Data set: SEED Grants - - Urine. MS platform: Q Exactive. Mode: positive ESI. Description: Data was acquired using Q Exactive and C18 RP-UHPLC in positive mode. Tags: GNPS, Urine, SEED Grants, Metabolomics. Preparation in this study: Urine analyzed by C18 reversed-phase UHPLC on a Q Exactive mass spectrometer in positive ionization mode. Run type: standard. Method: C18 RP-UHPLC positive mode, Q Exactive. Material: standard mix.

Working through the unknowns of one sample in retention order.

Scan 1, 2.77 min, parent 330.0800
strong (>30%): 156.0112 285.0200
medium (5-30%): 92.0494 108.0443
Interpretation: Small ions: 108.0443 C6H6NO+, 92.0494 C6H6N+.

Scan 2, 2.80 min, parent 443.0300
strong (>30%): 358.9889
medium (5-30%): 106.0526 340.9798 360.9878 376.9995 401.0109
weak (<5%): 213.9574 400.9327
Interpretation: Formula candidates: C17H16ClN2O8S+ (score 0.28, explains 85%).

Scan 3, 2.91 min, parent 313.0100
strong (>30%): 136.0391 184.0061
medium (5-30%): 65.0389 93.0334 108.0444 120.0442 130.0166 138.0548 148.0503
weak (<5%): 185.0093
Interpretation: Small ions: 108.0444 C6H6NO+, 93.0334 C6H5O+, 65.0389 C5H5+.
